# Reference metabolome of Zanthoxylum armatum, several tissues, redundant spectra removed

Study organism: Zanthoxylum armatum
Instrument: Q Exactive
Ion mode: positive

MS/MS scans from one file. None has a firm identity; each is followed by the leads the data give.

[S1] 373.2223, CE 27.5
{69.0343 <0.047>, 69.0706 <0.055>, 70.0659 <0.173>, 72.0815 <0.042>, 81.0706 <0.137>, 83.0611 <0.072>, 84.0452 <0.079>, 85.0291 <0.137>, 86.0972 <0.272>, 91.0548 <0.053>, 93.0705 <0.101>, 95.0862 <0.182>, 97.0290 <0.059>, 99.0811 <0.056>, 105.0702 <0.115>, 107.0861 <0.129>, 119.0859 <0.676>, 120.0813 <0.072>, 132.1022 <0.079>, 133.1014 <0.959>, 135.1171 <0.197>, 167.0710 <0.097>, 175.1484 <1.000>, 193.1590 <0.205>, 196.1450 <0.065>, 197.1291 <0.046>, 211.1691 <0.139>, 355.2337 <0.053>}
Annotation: Losses from the precursor: C6H10O5 to 211.1691, C6H12O6 to 193.1590. Small ions: 167.0710 C9H11O3+, 135.1171 C10H15+, 133.1014 C10H13+, 132.1022 C6H14NO2+, 120.0813 C8H10N+, 119.0859 C9H11+, 107.0861 C8H11+, 105.0702 C8H9+, 99.0811 C6H11O+, 97.0290 C5H5O2+, 95.0862 C7H11+, 93.0705 C7H9+, 91.0548 C7H7+, 86.0972 C5H12N+, 85.0291 C4H5O2+, 83.0611 C4H7N2+, 81.0706 C6H9+.

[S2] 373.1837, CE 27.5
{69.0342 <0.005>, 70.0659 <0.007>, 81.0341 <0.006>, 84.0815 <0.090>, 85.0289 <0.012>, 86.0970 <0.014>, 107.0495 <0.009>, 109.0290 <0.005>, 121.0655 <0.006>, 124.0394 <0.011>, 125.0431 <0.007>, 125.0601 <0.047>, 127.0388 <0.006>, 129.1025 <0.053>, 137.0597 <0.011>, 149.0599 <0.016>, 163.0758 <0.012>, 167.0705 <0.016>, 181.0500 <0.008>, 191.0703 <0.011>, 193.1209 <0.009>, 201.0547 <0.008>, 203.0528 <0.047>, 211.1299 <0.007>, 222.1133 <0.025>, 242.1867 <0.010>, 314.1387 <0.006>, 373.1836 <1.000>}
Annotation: Losses from the precursor: C6H12O6 to 193.1209. Small ions: 129.1025 C6H13N2O+, 127.0388 C6H7O3+, 125.0601 C7H9O2+, 124.0394 C6H6NO2+, 121.0655 C8H9O+, 109.0290 C6H5O2+, 107.0495 C7H7O+, 86.0970 C5H12N+, 85.0289 C4H5O2+, 84.0815 C5H10N+, 81.0341 C5H5O+, 69.0342 C4H5O+.

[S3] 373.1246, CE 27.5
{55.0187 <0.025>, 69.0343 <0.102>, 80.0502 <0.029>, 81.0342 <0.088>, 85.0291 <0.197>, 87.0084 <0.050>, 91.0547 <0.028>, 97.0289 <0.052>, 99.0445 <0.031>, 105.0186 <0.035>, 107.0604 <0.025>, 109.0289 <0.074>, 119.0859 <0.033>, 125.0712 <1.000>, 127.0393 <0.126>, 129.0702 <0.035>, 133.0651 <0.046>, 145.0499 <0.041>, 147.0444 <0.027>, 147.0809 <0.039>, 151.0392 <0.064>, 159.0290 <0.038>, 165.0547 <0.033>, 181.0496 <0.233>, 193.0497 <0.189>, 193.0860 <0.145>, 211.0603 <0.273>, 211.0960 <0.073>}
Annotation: Tentative composition C15H21N2O9+. Confidence 0.61.
Peak formulas, by exact mass: 69.0343 C4H5O+; 81.0342 C5H5O+; 85.0291 C4H5O2+; 87.0084 C3H3O3+; 97.0289 C5H5O2+; 109.0289 C6H5O2+; 125.0712 C6H9N2O+; 127.0393 C6H7O3+; 133.0651 C9H9O+; 145.0499 C6H9O4+; 151.0392 C8H7O3+; 181.0496 C9H9O4+; 193.0497 C10H9O4+; 193.0860 C11H13O3+; 211.0603 C10H11O5+

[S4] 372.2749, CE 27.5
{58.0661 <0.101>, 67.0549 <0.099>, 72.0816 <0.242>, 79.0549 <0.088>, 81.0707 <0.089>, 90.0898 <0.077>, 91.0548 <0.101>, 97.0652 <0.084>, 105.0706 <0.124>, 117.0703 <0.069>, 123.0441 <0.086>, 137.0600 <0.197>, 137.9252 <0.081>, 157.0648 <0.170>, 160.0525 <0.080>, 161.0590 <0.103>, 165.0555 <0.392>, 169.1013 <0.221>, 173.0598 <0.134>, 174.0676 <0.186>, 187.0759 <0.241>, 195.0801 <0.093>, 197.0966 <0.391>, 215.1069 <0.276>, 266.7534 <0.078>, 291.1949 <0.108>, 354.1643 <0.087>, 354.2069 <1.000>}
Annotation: Tentative composition C20H38NO5+. Confidence 0.68.
Peak formulas, by exact mass: 67.0549 C5H7+; 79.0549 C6H7+; 81.0707 C6H9+; 91.0548 C7H7+; 97.0652 C6H9O+; 105.0706 C8H9+; 117.0703 C9H9+; 123.0441 C7H7O2+; 137.0600 C8H9O2+; 157.0648 C11H9O+; 165.0555 C9H9O3+; 169.1013 C13H13+; 173.0598 C11H9O2+; 174.0676 C11H10O2+•; 187.0759 C12H11O2+; 197.0966 C14H13O+

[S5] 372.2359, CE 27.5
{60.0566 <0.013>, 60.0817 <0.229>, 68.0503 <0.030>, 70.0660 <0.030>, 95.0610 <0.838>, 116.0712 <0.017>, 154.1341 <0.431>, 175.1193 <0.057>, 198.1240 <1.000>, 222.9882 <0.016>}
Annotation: Small ions: 154.1341 C8H16N3+, 95.0610 C5H7N2+. Candidate ion formulas, none certain: C15H30N7O4+ (76% of fragment height).

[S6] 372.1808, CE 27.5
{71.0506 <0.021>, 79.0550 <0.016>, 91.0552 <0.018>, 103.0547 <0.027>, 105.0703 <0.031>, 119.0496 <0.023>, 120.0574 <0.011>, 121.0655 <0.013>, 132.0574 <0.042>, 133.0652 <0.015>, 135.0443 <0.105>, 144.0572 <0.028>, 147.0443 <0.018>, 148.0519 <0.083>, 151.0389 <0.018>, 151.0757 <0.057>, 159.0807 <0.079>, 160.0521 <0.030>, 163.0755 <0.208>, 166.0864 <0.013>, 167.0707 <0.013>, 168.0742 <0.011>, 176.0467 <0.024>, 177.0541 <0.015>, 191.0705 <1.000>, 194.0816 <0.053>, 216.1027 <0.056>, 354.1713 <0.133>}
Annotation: [M+H]+ of C21H25NO5; a weak lead is COc1ccc(C=CC(=O)NCCc2ccc(OC)c(OC)c2)cc1OC or something close to it. Confidence 0.51.
Ranked candidates for C21H25NO5 [M+H]+: COc1ccc(C=CC(=O)NCCc2ccc(OC)c(OC)c2)cc1OC 0.36; something else 0.64
Peak formulas, by exact mass: 135.0443 C8H7O2+; 151.0757 C9H11O2+; 159.0807 C11H11O+; 163.0755 C10H11O2+; 191.0705 C11H11O3+; 194.0816 C10H12NO3+; 216.1027 C13H14NO2+; 354.1713 C21H24NO4+ (H2O lost)

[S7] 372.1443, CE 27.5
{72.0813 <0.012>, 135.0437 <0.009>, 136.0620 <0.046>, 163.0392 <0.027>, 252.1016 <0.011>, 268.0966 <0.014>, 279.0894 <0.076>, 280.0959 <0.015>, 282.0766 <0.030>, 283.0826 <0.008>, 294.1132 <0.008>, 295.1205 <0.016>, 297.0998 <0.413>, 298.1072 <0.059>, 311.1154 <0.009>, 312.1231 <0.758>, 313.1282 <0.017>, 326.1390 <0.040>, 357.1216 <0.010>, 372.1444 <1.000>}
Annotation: Ion C20H22NO6+, likely [M+H]+ of C20H21NO6; structure open. Confidence 0.79.
Ranked candidates for C20H21NO6 [M+H]+: COc1ccc2[nH]c(-c3cc(OC)c(OC)c(OC)c3)c(CC(=O)O)c2c1 0.09; COc1ccc2[nH]c(-c3ccc(OC)c(OC)c3OC)c(CC(=O)O)c2c1 0.07; COC(=O)C12C=CC(=O)CC13c1cc(OC)c(OC)cc1CCN3C(=O)C2 0.03; something else 0.81
Peak formulas, by exact mass: 279.0894 C17H13NO3+•; 297.0998 C17H15NO4+•; 298.1072 C17H16NO4+ (C3H6O2 lost); 312.1231 C18H18NO4+ (C2H4O2 lost); 326.1390 C19H20NO4+ (CH2O2 lost); 372.1444 C20H22NO6+ (precursor)

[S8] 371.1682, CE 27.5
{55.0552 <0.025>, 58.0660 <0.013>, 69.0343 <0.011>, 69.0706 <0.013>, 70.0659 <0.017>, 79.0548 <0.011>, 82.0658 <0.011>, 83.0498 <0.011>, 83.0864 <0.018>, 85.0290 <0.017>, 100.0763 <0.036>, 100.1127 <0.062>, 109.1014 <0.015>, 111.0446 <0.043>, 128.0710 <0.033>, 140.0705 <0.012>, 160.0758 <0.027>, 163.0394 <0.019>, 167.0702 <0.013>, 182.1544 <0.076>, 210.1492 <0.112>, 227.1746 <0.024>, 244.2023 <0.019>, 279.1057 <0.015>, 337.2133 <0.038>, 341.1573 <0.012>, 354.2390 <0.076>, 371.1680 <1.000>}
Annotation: Losses from the precursor: CH2O to 341.1573. Small ions: 140.0705 C7H10NO2+, 128.0710 C6H10NO2+, 111.0446 C6H7O2+, 109.1014 C8H13+, 100.1127 C6H14N+, 100.0763 C5H10NO+, 85.0290 C4H5O2+, 83.0498 C5H7O+, 82.0658 C5H8N+, 79.0548 C6H7+.

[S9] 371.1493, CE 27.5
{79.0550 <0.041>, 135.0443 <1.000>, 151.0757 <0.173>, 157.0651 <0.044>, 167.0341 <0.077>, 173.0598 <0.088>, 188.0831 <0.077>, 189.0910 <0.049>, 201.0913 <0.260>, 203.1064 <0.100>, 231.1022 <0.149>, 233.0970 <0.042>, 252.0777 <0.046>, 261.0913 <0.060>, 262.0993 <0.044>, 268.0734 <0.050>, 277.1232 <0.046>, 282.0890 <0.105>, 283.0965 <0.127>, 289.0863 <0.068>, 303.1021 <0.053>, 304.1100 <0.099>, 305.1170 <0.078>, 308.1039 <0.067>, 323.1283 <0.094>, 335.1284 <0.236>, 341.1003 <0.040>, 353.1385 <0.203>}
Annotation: Tentatively Planinin, COc1ccc(C2OCC3C(c4ccc5c(c4)OCO5)OCC23)cc1OC (C21H22O6, [M+H]+). Confidence 0.64.
Ranked candidates for C21H22O6 [M+H]+: Planinin, COc1ccc(C2OCC3C(c4ccc5c(c4)OCO5)OCC23)cc1OC 0.64; something else 0.36
Peak formulas, by exact mass: 79.0550 C6H7+; 135.0443 C8H7O2+; 151.0757 C9H11O2+; 157.0651 C11H9O+; 167.0341 C8H7O4+; 173.0598 C11H9O2+; 189.0910 C12H13O2+; 201.0913 C13H13O2+; 203.1064 C13H15O2+; 231.1022 C14H15O3+; 233.0970 C17H13O+; 261.0913 C18H13O2+; 277.1232 C19H17O2+ (C2H6O4 lost); 282.0890 C17H14O4+•; 283.0965 C17H15O4+ (C4H8O2 lost); 289.0863 C19H13O3+ (C2H10O3 lost); 303.1021 C20H15O3+ (CH8O3 lost); 305.1170 C20H17O3+ (CH6O3 lost); 323.1283 C20H19O4+ (CH4O2 lost); 335.1284 C21H19O4+ (2 H2O lost); 353.1385 C21H21O5+ (H2O lost)

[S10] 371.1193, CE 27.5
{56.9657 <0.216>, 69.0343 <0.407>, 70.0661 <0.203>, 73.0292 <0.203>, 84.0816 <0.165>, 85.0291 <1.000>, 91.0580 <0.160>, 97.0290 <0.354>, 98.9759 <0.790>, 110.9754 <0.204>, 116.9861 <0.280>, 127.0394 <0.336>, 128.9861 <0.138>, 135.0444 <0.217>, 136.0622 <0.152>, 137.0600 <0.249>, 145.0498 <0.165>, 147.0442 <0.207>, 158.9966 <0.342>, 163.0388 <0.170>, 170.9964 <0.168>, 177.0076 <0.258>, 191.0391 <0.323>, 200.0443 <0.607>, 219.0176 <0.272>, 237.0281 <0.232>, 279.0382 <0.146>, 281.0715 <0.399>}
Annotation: Small ions: 145.0498 C6H9O4+, 136.0622 C5H6N5+, 127.0394 C6H7O3+, 97.0290 C5H5O2+, 85.0291 C4H5O2+.

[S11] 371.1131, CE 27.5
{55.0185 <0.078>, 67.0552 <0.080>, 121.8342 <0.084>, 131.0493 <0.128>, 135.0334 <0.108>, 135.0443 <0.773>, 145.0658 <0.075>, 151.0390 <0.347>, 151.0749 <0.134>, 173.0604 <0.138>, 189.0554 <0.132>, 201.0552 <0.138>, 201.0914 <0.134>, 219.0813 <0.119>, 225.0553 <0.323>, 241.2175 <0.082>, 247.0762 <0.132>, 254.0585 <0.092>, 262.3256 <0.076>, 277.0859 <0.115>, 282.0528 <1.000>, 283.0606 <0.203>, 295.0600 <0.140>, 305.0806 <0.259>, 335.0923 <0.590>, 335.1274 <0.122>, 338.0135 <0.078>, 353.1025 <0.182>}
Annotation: [M+H]+ of C20H18O7; a weak lead is Oc1c(C2OCC3C(c4ccc5c(c4)OCO5)OCC23)ccc2c1OCO2 or something close to it. Confidence 0.52.
Ranked candidates for C20H18O7 [M+H]+: sesamolin, c1cc2c(cc1OC1OCC3C(c4ccc5c(c4)OCO5)OCC13)OCO2 0.30; Episesaminol, Oc1cc2c(cc1C1OCC3C(c4ccc5c(c4)OCO5)OCC13)OCO2 0.21; Oc1cc(C2OCC3C(c4ccc5c(c4)OCO5)OCC23)cc2c1OCO2 0.11; 4-Hydroxysesamin, OC1OC(c2ccc3c(c2)OCO3)C2COC(c3ccc4c(c3)OCO4)C12 0.08; Oc1c(C2OCC3C(c4ccc5c(c4)OCO5)OCC23)ccc2c1OCO2 0.06; something else 0.24
Peak formulas, by exact mass: 55.0185 C3H3O+; 67.0552 C5H7+; 131.0493 C9H7O+; 135.0443 C8H7O2+; 145.0658 C10H9O+; 151.0390 C8H7O3+; 151.0749 C9H11O2+; 173.0604 C11H9O2+; 189.0554 C11H9O3+; 201.0552 C12H9O3+; 201.0914 C13H13O2+; 219.0813 C16H11O+; 225.0553 C14H9O3+; 247.0762 C17H11O2+; 277.0859 C18H13O3+ (C2H6O4 lost); 282.0528 C16H10O5+•; 283.0606 C16H11O5+ (C4H8O2 lost); 295.0600 C17H11O5+ (C3H8O2 lost); 305.0806 C19H13O4+ (CH6O3 lost); 335.0923 C20H15O5+ (2 H2O lost); 353.1025 C20H17O6+ (H2O lost)

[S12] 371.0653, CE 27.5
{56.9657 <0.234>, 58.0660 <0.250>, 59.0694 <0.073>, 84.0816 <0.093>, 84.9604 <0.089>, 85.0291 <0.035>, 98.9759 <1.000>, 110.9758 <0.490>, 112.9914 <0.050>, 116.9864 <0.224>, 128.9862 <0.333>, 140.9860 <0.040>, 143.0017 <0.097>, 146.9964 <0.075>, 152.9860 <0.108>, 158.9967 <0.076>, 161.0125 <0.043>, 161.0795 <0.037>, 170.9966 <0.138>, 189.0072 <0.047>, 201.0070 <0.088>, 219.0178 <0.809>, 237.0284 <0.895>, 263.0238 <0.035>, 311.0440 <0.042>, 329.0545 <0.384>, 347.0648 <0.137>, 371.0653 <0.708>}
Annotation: Losses from the precursor: C2H2O to 329.0545. Small ions: 84.0816 C5H10N+.

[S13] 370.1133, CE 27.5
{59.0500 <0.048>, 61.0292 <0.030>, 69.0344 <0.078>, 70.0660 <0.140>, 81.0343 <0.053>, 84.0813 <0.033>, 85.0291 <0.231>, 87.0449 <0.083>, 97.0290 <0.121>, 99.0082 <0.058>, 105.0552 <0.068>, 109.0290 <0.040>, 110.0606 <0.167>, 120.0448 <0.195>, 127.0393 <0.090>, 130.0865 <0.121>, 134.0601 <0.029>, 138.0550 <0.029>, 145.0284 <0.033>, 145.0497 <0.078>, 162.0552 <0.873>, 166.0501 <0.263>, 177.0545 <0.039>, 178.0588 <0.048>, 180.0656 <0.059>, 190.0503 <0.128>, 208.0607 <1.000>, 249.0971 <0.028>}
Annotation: Ion C16H20NO9+, likely [M+H]+ of C16H19NO9; structure open. Confidence 0.73.
Peak formulas, by exact mass: 59.0500 C3H7O+; 69.0344 C4H5O+; 70.0660 C4H8N+; 81.0343 C5H5O+; 85.0291 C4H5O2+; 87.0449 C4H7O2+; 97.0290 C5H5O2+; 99.0082 C4H3O3+; 105.0552 C4H9O3+; 109.0290 C6H5O2+; 110.0606 C6H8NO+; 120.0448 C7H6NO+; 127.0393 C6H7O3+; 130.0865 C6H12NO2+; 145.0497 C6H9O4+; 162.0552 C9H8NO2+; 166.0501 C8H8NO3+; 180.0656 C9H10NO3+; 190.0503 C10H8NO3+; 208.0607 C10H10NO4+

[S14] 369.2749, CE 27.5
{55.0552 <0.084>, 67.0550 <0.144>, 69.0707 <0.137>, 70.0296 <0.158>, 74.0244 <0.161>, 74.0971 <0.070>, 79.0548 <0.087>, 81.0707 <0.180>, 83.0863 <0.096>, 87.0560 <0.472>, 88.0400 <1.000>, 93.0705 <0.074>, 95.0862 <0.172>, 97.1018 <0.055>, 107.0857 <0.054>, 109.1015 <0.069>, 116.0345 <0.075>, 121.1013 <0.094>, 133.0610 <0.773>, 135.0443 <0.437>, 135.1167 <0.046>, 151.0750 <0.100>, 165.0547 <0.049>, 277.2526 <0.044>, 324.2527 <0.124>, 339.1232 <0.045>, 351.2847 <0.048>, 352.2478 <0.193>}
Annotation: A weak lead: FA 16:1 amide of asparagine, C20H36N2O4, [M+H]+. Confidence 0.70.
Peak formulas, by exact mass: 55.0552 C4H7+; 67.0550 C5H7+; 69.0707 C5H9+; 70.0296 C3H4NO+; 74.0244 C2H4NO2+; 74.0971 C4H12N+; 79.0548 C6H7+; 81.0707 C6H9+; 83.0863 C6H11+; 87.0560 C3H7N2O+; 88.0400 C3H6NO2+; 93.0705 C7H9+; 95.0862 C7H11+; 97.1018 C7H13+; 107.0857 C8H11+; 109.1015 C8H13+; 116.0345 C4H6NO3+; 121.1013 C9H13+; 133.0610 C4H9N2O3+; 135.0443 C8H7O2+; 135.1167 C10H15+; 151.0750 C9H11O2+; 165.0547 C9H9O3+; 277.2526 C19H33O+ (CH4N2O3 lost)

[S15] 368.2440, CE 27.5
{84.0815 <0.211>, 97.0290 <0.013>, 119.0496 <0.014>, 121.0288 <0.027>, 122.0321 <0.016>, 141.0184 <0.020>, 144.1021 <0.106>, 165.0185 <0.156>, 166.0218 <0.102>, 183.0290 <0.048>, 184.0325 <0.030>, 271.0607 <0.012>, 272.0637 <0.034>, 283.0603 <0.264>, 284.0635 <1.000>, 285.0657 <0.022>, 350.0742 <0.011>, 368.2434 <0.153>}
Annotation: Small ions: 144.1021 C7H14NO2+, 84.0815 C5H10N+.

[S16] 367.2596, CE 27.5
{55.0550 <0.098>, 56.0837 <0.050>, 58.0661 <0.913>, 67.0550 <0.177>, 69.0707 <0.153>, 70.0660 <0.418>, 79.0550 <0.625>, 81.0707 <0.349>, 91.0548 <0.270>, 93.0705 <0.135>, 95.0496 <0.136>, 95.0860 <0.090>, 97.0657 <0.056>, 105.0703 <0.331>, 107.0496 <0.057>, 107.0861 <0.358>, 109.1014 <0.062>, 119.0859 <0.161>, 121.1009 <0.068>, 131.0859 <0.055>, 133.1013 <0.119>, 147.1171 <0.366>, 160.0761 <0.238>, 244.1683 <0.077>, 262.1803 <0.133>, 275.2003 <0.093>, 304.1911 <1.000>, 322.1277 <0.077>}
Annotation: Tentative composition C20H35N2O4+. Confidence 0.66.
Peak formulas, by exact mass: 55.0550 C4H7+; 58.0661 C3H8N+; 67.0550 C5H7+; 69.0707 C5H9+; 70.0660 C4H8N+; 79.0550 C6H7+; 81.0707 C6H9+; 91.0548 C7H7+; 93.0705 C7H9+; 95.0496 C6H7O+; 95.0860 C7H11+; 97.0657 C6H9O+; 105.0703 C8H9+; 107.0496 C7H7O+; 107.0861 C8H11+; 109.1014 C8H13+; 119.0859 C9H11+; 121.1009 C9H13+; 131.0859 C10H11+; 133.1013 C10H13+; 147.1171 C11H15+; 160.0761 C10H10NO+; 262.1803 C16H24NO2+; 275.2003 C18H27O2+ (C2H8N2O2 lost); 304.1911 C18H26NO3+ (C2H9NO lost)

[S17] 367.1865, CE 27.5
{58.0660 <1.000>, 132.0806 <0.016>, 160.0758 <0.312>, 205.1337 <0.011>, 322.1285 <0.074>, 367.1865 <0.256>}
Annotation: [M+H]+ of C18H26N2O6; a weak lead is CN(C)CCc1c[nH]c2ccc(OC3OC(CO)C(O)C(O)C3O)cc12 or something close to it. Confidence 0.52.
Ranked candidates for C18H26N2O6 [M+H]+: CN(C)CCc1c[nH]c2ccc(OC3OC(CO)C(O)C(O)C3O)cc12 0.22; CN(C)CCc1c[nH]c2cc(OC3OC(CO)C(O)C(O)C3O)ccc12 0.19; CN(C)CCc1c[nH]c2cccc(OC3(CO)OC(CO)C(O)C3O)c12 0.06; CN(C)CCc1c[nH]c2c(OC3OC(CO)C(O)C(O)C3O)cccc12 0.03; something else 0.50
Peak formulas, by exact mass: 58.0660 C3H8N+; 160.0758 C10H10NO+; 322.1285 C16H20NO6+ (C2H7N lost); 367.1865 C18H27N2O6+ (precursor)

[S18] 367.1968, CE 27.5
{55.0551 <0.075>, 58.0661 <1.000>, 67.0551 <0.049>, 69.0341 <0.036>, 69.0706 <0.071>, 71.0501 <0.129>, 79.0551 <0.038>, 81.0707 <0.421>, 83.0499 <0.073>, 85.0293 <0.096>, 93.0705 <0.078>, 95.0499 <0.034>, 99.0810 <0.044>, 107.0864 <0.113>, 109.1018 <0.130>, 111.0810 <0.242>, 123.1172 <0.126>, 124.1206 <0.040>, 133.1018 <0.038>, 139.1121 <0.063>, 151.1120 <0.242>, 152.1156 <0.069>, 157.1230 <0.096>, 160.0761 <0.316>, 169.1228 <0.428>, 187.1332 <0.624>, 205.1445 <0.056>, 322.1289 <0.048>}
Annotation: Ion C16H31O9+, likely [M+H]+ of C16H30O9; structure open. Confidence 0.92.
Peak formulas, by exact mass: 55.0551 C4H7+; 67.0551 C5H7+; 69.0706 C5H9+; 71.0501 C4H7O+; 81.0707 C6H9+; 83.0499 C5H7O+; 85.0293 C4H5O2+; 93.0705 C7H9+; 99.0810 C6H11O+; 107.0864 C8H11+; 109.1018 C8H13+; 111.0810 C7H11O+; 123.1172 C9H15+; 139.1121 C9H15O+; 151.1120 C10H15O+; 157.1230 C9H17O2+; 169.1228 C10H17O2+; 187.1332 C10H19O3+; 205.1445 C10H21O4+

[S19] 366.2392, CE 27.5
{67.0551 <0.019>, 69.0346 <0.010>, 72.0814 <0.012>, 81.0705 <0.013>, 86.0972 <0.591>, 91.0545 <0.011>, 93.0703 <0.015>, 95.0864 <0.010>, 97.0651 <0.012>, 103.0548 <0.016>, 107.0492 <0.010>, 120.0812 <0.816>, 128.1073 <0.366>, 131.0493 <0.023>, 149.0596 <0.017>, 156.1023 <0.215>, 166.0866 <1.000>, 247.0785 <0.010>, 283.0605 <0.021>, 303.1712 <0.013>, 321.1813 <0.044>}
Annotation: Tentative composition C19H32N3O4+. Confidence 0.65.
Peak formulas, by exact mass: 86.0972 C5H12N+; 120.0812 C8H10N+; 128.1073 C7H14NO+; 156.1023 C8H14NO2+; 166.0866 C9H12NO2+; 321.1813 C17H25N2O4+ (C2H7N lost)
